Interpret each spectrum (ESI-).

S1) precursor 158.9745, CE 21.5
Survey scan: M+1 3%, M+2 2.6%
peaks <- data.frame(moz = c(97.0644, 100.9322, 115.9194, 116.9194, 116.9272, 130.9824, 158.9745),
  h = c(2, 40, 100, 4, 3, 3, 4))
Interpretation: Reads as inorganic or metal-containing ion. (p = 0.80). RT 25.9 min.

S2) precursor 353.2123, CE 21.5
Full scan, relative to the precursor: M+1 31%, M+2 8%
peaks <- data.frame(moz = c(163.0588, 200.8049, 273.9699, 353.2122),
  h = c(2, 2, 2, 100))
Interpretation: Ion formula probably C23H29O3-. This scan alone may not settle the call. RT 25.8 min.

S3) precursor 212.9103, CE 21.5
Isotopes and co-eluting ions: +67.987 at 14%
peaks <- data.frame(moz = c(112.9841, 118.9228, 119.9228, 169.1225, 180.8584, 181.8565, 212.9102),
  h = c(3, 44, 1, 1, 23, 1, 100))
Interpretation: Reads as inorganic or metal-containing ion. (p = 0.80). RT 25.9 min.

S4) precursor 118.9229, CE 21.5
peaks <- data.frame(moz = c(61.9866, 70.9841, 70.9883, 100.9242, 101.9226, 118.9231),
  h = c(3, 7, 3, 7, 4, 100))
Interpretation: Reads as inorganic or metal-containing ion. This scan alone may not settle the call. (p = 0.78) The spectrum may be mixed. RT 25.9 min.

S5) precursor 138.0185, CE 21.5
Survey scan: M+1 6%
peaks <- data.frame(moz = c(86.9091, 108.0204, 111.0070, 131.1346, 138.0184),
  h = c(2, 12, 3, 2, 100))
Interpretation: Reads as inorganic or metal-containing ion. This scan alone may not settle the call. (p = 0.78). RT 25.9 min.

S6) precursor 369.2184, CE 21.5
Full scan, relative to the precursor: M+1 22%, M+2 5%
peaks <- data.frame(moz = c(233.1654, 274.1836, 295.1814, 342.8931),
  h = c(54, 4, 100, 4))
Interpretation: Composition C22H29N2O3-; not identified further. This scan alone may not settle the call. (p = 0.92). RT 25.8 min.
Peak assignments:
  m/z 233.1654 C14H21N2O- (loss of C8H8O2)
  m/z 295.1814 C19H23N2O- (loss of C3H6O2)

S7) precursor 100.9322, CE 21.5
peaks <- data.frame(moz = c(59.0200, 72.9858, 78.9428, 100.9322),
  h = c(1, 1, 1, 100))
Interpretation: Reads as inorganic or metal-containing ion. This scan alone may not settle the call. (p = 0.78). RT 25.9 min.

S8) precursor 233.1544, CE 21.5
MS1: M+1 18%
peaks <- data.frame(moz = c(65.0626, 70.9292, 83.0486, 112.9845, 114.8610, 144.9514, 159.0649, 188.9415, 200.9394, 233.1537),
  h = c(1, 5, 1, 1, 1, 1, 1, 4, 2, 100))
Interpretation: Reads as inorganic or metal-containing ion. This scan alone may not settle the call. (p = 0.78). RT 25.9 min.

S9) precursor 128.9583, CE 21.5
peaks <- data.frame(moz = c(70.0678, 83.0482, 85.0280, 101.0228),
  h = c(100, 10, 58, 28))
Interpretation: Reads as inorganic or metal-containing ion. This scan alone may not settle the call. (p = 0.78) The spectrum may be mixed. RT 25.9 min.

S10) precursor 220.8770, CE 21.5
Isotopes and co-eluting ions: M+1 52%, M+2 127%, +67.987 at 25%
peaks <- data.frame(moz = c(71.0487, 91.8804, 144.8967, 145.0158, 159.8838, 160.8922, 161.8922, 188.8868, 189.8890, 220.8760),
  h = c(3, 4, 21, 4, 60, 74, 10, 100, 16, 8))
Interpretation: Reads as inorganic or metal-containing ion. (p = 0.80). RT 25.8 min.

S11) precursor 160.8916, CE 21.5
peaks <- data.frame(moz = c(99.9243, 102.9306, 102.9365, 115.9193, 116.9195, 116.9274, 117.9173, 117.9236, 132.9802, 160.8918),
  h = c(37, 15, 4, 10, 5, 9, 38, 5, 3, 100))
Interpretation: Reads as inorganic or metal-containing ion. (p = 0.80) The spectrum may be mixed. RT 25.9 min.

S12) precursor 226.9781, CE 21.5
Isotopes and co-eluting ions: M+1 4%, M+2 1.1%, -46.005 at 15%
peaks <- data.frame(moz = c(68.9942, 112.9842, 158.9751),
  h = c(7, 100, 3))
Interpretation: Reads as inorganic or metal-containing ion. This scan alone may not settle the call. (p = 0.78). RT 25.9 min.

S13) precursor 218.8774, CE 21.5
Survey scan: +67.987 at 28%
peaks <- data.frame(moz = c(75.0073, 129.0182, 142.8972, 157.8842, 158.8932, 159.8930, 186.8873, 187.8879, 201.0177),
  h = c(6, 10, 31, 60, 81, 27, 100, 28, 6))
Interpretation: Reads as inorganic or metal-containing ion. (p = 0.80). RT 25.9 min.

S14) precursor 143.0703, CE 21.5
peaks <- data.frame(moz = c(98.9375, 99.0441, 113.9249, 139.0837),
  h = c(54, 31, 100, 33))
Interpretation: Reads as inorganic or metal-containing ion. This scan alone may not settle the call. (p = 0.78) The spectrum may be mixed. RT 25.9 min.

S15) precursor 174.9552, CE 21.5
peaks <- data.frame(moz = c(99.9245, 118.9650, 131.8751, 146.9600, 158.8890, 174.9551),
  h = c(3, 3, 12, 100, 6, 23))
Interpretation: Reads as inorganic or metal-containing ion. (p = 0.80). RT 25.8 min.

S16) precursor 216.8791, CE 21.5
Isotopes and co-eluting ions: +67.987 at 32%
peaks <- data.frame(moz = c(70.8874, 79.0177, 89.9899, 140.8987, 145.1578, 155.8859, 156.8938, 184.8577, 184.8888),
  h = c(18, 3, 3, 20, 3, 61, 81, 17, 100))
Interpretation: Reads as inorganic or metal-containing ion. (p = 0.80). RT 25.8 min.

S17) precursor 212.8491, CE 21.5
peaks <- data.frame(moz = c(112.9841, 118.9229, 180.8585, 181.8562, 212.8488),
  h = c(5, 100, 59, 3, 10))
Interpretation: Reads as inorganic or metal-containing ion. (p = 0.80) The spectrum may be mixed. RT 25.9 min.

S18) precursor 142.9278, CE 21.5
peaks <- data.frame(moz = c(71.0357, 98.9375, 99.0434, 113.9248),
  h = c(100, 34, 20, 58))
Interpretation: Reads as inorganic or metal-containing ion. (p = 0.80) The spectrum may be mixed. RT 25.9 min.

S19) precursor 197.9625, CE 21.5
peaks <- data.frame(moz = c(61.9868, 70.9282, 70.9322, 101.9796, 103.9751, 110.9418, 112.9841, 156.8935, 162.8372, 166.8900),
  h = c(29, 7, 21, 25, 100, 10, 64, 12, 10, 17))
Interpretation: Reads as inorganic or metal-containing ion. (p = 0.80). RT 25.8 min.

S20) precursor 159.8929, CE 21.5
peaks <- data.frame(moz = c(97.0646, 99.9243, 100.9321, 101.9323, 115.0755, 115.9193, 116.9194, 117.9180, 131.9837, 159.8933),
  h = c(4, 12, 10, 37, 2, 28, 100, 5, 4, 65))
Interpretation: Reads as inorganic or metal-containing ion. (p = 0.80) The spectrum may be mixed. RT 25.9 min.

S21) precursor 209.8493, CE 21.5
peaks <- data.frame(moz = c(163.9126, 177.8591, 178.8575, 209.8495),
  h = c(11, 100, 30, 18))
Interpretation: Reads as inorganic or metal-containing ion. This scan alone may not settle the call. (p = 0.78). RT 25.9 min.

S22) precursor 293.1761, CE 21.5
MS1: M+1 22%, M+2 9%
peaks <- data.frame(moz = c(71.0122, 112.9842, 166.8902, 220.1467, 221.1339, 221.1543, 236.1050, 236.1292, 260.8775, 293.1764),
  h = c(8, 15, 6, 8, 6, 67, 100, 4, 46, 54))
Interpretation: Likely formula C17H26O4 ([M-H]-, ion C17H25O4-). This scan alone may not settle the call. (p = 0.92). RT 25.8 min.
Peak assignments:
  m/z 221.1339 C17H17- (loss of H8O4)
  m/z 221.1543 C14H21O2- (loss of C3H4O2)
  m/z 236.1050 C13H16O4-•
  m/z 293.1764 precursor

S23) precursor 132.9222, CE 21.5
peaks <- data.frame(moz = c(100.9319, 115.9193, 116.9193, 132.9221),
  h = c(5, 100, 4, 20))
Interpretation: Reads as inorganic or metal-containing ion. This scan alone may not settle the call. (p = 0.77). RT 25.9 min.

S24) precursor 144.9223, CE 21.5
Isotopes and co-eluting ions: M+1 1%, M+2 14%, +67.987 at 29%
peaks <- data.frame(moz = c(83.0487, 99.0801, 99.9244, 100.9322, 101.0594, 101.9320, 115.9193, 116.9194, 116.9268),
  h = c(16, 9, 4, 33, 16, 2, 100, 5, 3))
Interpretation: Reads as inorganic or metal-containing ion. (p = 0.80). RT 25.9 min.

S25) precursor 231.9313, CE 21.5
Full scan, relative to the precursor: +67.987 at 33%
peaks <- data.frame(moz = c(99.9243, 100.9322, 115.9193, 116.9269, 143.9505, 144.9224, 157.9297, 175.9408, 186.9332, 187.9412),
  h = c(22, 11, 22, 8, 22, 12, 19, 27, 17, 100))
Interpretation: Reads as inorganic or metal-containing ion. (p = 0.80). RT 25.9 min.

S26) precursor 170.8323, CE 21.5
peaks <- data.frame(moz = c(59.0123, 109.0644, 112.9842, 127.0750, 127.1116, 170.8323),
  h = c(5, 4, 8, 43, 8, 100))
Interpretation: Reads as inorganic or metal-containing ion. This scan alone may not settle the call. (p = 0.78) The spectrum may be mixed. RT 25.8 min.

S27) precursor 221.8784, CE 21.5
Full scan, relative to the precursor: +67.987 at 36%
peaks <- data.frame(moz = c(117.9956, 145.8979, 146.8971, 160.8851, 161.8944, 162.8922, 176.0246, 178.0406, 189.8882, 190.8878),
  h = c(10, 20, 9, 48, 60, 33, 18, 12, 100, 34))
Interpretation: Reads as inorganic or metal-containing ion. (p = 0.80). RT 25.8 min.

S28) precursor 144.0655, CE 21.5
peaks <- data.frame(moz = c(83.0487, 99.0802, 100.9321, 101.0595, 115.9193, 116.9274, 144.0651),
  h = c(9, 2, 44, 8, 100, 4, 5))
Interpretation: Reads as inorganic or metal-containing ion. (p = 0.80). RT 25.9 min.

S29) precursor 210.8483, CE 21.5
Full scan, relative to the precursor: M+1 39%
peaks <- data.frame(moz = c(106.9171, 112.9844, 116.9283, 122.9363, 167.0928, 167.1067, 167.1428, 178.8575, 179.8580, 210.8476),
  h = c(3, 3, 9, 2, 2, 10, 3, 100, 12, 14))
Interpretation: Reads as inorganic or metal-containing ion. (p = 0.80). RT 25.8 min.

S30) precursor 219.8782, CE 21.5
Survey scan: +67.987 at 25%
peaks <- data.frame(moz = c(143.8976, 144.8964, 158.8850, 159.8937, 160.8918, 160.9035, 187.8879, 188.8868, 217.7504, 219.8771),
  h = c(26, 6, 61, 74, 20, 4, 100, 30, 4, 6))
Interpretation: Reads as inorganic or metal-containing ion. (p = 0.80). RT 25.8 min.

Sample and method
Species: Solanum lycopersicum
Mass spectrometer: Thermo Q Exactive Plus Orbitrap
Sample: treatment: hypoxia (48 h waterlogging); extract: isopropanol/chloroform/methanol lipid extraction; strain: Moneymaker; method: C30 reversed phase, negative mode; material: roots; chromatography: Reversed phase; Thermo Accucore C30 (150 x 2.1mm,2.6um)
Data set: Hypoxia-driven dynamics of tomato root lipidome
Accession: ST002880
